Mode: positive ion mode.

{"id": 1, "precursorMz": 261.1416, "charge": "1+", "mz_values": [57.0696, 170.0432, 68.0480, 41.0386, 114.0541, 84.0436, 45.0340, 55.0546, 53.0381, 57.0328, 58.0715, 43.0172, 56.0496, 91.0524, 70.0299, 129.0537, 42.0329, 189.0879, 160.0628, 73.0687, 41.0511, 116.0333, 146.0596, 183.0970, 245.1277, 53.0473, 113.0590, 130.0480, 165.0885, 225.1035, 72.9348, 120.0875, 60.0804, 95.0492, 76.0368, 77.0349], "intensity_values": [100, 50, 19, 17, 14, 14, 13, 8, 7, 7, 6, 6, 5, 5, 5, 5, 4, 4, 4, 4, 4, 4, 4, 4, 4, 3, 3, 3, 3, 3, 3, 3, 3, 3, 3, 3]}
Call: Tentatively 5-amino-2-[(2-butoxyacetyl)amino]-5-oxopentanoic acid, CCCCOCC(=O)NC(CCC(N)=O)C(=O)O (C11H20N2O5, [M+H]+). It comes off at 437 s. CE 20.
Chance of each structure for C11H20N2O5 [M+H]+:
5-amino-2-[(2-butoxyacetyl)amino]-5-oxopentanoic acid, CCCCOCC(=O)NC(CCC(N)=O)C(=O)O (0.60)
none of these (0.40)
Peak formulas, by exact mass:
41.0386 = C3H5+
42.0329 = C2H4N+
43.0172 = C2H3O+
45.0340 = C2H5O+
53.0381 = C4H5+
55.0546 = C4H7+
56.0496 = C3H6N+
57.0328 = C3H5O+
57.0696 = C4H9+
68.0480 = C4H6N+
84.0436 = C4H6NO+
114.0541 = C5H8NO2+
129.0537 = C6H9O3+

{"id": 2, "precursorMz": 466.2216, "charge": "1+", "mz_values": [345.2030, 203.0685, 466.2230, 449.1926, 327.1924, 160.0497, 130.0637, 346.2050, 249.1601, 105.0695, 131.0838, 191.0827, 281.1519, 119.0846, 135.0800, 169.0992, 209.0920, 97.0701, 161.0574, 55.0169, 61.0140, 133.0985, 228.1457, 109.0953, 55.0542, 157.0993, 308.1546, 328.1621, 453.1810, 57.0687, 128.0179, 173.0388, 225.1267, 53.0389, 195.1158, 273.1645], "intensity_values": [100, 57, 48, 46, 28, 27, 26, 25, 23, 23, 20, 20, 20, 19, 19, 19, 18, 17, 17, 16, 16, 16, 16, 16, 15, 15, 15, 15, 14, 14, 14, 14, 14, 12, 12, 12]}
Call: Small ions: 135.0800 C9H11O+, 130.0637 C9H8N+, 119.0846 C9H11+, 105.0695 C8H9+, 55.0542 C4H7+, 55.0169 C3H3O+. It comes off at 437 s. CE 20.

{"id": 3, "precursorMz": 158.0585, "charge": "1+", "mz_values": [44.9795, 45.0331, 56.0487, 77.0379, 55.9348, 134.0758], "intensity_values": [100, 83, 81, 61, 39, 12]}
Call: Small ions: 77.0379 C6H5+, 56.0487 C3H6N+. It comes off at 438 s. CE 20.

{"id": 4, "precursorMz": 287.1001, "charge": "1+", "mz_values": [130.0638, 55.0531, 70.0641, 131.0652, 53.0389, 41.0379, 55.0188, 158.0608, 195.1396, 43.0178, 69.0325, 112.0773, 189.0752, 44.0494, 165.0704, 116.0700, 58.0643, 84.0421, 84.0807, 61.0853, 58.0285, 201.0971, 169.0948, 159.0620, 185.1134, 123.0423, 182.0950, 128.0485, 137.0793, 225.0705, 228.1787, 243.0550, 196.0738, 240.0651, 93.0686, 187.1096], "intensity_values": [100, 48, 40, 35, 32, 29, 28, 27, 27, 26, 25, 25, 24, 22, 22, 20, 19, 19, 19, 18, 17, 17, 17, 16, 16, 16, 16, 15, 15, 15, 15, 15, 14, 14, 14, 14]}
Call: Best ion formula, uncertain: C15H15N2O4+. It comes off at 438 s. CE 20.
Peak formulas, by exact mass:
41.0379 = C3H5+
43.0178 = C2H3O+
44.0494 = C2H6N+
53.0389 = C4H5+
55.0531 = C4H7+
58.0285 = C2H4NO+
58.0643 = C3H8N+
69.0325 = C4H5O+
70.0641 = C4H8N+
84.0807 = C5H10N+
93.0686 = C7H9+
116.0700 = C5H10NO2+
123.0423 = C7H7O2+
128.0485 = C9H6N+
130.0638 = C9H8N+
182.0950 = C13H12N+
187.1096 = C13H15O+ loss of C2N2O3
196.0738 = C13H10NO+ loss of C2H5NO3

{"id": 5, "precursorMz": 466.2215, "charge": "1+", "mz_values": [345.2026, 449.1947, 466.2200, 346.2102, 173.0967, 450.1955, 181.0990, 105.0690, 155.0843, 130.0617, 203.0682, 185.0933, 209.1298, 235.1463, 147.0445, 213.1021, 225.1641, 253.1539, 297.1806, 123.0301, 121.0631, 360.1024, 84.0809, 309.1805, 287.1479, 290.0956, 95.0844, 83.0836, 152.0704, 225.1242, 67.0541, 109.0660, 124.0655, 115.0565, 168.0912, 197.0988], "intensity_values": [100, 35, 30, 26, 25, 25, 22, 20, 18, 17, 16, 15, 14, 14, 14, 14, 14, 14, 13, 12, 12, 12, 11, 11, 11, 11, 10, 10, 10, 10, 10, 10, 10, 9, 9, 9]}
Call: Small ions: 155.0843 C12H11+, 105.0690 C8H9+, 95.0844 C7H11+, 67.0541 C5H7+. It comes off at 438 s. CE 20.

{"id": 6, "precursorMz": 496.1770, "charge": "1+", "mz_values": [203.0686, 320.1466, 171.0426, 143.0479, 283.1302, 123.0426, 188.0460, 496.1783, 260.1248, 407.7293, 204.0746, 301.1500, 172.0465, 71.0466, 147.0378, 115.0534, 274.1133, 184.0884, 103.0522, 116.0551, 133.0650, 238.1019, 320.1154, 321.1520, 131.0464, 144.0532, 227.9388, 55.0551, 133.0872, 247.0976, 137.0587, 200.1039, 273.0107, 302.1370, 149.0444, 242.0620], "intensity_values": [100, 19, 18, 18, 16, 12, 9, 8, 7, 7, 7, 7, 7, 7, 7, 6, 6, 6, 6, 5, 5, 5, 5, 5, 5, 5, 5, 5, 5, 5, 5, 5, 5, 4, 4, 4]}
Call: Best ion formula, uncertain: C23H30NO11+. It comes off at 439 s. CE 20.
Peak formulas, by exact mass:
115.0534 = C9H7+
123.0426 = C7H7O2+
137.0587 = C8H9O2+
143.0479 = C10H7O+
171.0426 = C11H7O2+
203.0686 = C12H11O3+
283.1302 = C18H19O3+
302.1370 = C17H20NO4+
320.1154 = C9H22NO11+
320.1466 = C17H22NO5+
496.1783 = C23H30NO11+ (precursor)

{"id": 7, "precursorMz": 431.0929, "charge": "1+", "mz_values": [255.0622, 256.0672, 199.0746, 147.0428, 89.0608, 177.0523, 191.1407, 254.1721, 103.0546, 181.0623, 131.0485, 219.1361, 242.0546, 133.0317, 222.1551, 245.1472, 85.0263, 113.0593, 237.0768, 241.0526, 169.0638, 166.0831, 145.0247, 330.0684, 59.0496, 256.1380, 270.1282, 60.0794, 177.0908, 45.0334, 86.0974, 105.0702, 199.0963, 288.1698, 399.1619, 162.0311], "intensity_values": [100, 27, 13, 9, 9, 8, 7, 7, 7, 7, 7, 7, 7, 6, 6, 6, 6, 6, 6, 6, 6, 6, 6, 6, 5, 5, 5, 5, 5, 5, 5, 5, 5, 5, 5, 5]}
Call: Ion formula C21H19O10+; adduct and structure open. Some main peaks are unassigned, so the spectrum may be mixed. It comes off at 439 s. CE 20.

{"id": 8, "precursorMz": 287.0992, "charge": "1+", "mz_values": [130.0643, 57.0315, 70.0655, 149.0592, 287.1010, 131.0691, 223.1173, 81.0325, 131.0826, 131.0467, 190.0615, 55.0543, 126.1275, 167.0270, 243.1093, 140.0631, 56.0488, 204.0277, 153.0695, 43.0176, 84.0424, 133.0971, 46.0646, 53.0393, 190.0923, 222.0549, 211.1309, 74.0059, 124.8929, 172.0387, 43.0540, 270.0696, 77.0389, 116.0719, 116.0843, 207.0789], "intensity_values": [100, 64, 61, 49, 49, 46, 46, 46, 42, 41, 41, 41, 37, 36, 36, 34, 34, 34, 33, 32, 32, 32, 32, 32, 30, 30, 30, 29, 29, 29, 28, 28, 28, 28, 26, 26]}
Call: Best ion formula, uncertain: C15H15N2O4+. This ion alone may not settle the call. It comes off at 440 s. CE 20.

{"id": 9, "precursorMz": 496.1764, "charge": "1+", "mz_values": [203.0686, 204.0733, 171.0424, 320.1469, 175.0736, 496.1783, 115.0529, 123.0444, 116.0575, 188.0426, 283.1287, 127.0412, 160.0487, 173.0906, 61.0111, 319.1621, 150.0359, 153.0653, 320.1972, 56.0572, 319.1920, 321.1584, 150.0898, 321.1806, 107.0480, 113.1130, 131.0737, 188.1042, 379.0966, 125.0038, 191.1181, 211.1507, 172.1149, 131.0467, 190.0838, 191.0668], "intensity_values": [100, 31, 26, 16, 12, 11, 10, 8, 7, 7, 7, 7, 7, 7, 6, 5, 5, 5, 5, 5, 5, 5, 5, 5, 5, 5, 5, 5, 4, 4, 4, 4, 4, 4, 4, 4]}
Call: Best ion formula, uncertain: C23H30NO11+. It comes off at 440 s. CE 20.
Peak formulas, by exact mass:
107.0480 = C7H7O+
115.0529 = C9H7+
150.0898 = C9H12NO+
171.0424 = C11H7O2+
175.0736 = C11H11O2+
203.0686 = C12H11O3+
320.1469 = C17H22NO5+
496.1783 = C23H30NO11+ (precursor)

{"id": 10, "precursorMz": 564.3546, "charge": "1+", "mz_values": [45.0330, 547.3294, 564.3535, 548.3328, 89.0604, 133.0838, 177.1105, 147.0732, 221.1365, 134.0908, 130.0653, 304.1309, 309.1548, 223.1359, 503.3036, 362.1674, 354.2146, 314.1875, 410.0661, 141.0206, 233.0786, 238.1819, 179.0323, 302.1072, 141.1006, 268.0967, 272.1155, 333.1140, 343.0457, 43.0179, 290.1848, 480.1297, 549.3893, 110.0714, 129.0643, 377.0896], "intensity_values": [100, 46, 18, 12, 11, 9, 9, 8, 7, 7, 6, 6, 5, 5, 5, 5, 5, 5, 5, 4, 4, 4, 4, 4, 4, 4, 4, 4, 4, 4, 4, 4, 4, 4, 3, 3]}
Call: Tentatively dodecaethylene glycol, OCCOCCOCCOCCOCCOCCOCCOCCOCCOCCOCCOCCO (C24H50O13, [M+NH4]+). It comes off at 440 s. CE 20.
Chance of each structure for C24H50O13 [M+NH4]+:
dodecaethylene glycol, OCCOCCOCCOCCOCCOCCOCCOCCOCCOCCOCCOCCO (0.54)
none of these (0.46)
Peak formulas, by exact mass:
45.0330 = C2H5O+
177.1105 = C8H17O4+
179.0323 = C9H7O4+
221.1365 = C10H21O5+
233.0786 = C13H13O4+
503.3036 = C22H47O12+ loss of C2H7NO
547.3294 = C24H51O13+ loss of NH3
564.3535 = C24H54NO13+ (precursor)

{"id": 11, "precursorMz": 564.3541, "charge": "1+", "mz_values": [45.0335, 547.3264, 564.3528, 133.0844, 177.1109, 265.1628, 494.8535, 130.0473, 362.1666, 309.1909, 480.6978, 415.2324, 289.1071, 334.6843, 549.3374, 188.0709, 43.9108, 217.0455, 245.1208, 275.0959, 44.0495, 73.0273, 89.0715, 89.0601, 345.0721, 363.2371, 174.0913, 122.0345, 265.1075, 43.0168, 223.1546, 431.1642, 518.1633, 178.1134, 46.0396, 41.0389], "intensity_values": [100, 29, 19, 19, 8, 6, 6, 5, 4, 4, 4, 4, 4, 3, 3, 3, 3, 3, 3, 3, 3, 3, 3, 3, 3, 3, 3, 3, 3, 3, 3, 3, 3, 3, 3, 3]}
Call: Likely dodecaethylene glycol, OCCOCCOCCOCCOCCOCCOCCOCCOCCOCCOCCOCCO (C24H50O13, [M+NH4]+). It comes off at 440 s. CE 20.
Chance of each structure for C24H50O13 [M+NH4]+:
dodecaethylene glycol, OCCOCCOCCOCCOCCOCCOCCOCCOCCOCCOCCOCCO (0.80)
none of these (0.20)
Peak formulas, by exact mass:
45.0335 = C2H5O+
133.0844 = C6H13O3+
177.1109 = C8H17O4+
265.1628 = C12H25O6+
564.3528 = C24H54NO13+ (precursor)

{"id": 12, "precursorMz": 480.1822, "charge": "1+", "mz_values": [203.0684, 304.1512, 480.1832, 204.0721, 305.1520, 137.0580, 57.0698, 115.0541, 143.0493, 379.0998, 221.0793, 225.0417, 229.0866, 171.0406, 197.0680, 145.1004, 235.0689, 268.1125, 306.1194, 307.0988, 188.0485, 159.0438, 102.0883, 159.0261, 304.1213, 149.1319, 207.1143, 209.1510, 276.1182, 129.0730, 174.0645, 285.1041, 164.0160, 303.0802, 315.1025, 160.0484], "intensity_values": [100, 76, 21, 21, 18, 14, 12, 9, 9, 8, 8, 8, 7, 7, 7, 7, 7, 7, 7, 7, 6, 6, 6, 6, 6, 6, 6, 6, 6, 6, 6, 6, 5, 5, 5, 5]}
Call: Small ions: 174.0645 C9H8N3O+, 149.1319 C11H17+, 145.1004 C11H13+, 57.0698 C4H9+. It comes off at 440 s. CE 20.

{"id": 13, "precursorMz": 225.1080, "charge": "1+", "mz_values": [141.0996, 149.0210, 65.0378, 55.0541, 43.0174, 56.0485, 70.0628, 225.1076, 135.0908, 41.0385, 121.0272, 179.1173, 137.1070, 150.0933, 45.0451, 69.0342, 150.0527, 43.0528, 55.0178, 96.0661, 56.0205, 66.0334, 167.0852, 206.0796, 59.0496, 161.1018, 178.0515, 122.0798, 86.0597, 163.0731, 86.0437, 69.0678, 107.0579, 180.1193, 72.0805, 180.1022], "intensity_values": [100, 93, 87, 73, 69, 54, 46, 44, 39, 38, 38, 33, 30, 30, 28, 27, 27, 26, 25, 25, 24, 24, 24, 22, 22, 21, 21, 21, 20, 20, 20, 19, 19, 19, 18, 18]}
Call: Mass differences fit C5H7NO3 to 96.0661. Small ions: 122.0798 C4H12NO3+, 86.0597 C4H8NO+, 56.0485 C3H6N+, 55.0541 C4H7+, 55.0178 C3H3O+, 43.0174 C2H3O+, 41.0385 C3H5+. It comes off at 441 s. CE 20.

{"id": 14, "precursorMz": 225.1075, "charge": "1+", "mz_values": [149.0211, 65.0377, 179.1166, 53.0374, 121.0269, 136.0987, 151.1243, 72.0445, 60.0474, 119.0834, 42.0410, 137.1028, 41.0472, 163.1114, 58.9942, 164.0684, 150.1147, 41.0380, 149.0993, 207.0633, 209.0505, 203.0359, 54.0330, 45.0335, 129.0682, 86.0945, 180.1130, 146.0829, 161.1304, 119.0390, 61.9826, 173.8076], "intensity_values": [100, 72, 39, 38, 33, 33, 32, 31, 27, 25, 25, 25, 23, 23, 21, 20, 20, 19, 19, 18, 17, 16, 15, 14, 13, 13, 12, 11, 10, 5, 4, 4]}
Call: Small ions: 45.0335 C2H5O+, 41.0380 C3H5+. It comes off at 441 s. CE 20.

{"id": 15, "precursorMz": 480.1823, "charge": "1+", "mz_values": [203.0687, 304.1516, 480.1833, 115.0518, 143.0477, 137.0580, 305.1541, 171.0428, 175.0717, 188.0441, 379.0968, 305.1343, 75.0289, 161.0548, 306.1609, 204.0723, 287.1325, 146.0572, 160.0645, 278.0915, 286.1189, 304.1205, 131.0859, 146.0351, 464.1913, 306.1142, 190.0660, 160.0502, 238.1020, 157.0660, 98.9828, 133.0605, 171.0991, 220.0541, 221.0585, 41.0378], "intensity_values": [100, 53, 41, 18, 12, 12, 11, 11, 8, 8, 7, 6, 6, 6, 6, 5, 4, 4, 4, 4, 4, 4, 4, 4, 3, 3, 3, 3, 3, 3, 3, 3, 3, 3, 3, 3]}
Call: Mass differences fit C6H8O6 to 304.1516. Small ions: 143.0477 C10H7O+. It comes off at 441 s. CE 20.

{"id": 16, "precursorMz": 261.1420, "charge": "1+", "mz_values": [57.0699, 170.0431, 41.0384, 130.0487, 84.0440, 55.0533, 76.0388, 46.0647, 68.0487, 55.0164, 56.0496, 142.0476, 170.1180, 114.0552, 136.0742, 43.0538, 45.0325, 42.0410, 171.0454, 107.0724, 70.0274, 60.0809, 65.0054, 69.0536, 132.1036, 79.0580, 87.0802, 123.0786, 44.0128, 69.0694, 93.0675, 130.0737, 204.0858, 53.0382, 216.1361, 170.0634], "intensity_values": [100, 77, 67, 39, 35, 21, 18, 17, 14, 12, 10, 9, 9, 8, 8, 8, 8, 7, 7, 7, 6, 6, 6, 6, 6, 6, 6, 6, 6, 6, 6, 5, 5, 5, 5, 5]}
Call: Tentatively 5-amino-2-[(2-butoxyacetyl)amino]-5-oxopentanoic acid, CCCCOCC(=O)NC(CCC(N)=O)C(=O)O (C11H20N2O5, [M+H]+). It comes off at 442 s. CE 20.
Chance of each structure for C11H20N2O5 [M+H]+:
5-amino-2-[(2-butoxyacetyl)amino]-5-oxopentanoic acid, CCCCOCC(=O)NC(CCC(N)=O)C(=O)O (0.60)
none of these (0.40)
Peak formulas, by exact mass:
41.0384 = C3H5+
43.0538 = C3H7+
44.0128 = CH2NO+
45.0325 = C2H5O+
46.0647 = C2H8N+
53.0382 = C4H5+
55.0164 = C3H3O+
55.0533 = C4H7+
56.0496 = C3H6N+
57.0699 = C4H9+
60.0809 = C3H10N+
68.0487 = C4H6N+
69.0694 = C5H9+
70.0274 = C3H4NO+
76.0388 = C2H6NO2+
84.0440 = C4H6NO+
87.0802 = C5H11O+
123.0786 = C8H11O+
130.0487 = C5H8NO3+
136.0742 = C8H10NO+
204.0858 = C8H14NO5+ loss of C3H7N

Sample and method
Source: Homo sapiens
Acquired on: Bruker TIMS tof MS
Preparation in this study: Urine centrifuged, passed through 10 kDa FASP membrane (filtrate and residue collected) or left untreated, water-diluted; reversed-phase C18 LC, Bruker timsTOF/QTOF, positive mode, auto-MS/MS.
Material: urine
Extract: FASP residue (concentrate)
This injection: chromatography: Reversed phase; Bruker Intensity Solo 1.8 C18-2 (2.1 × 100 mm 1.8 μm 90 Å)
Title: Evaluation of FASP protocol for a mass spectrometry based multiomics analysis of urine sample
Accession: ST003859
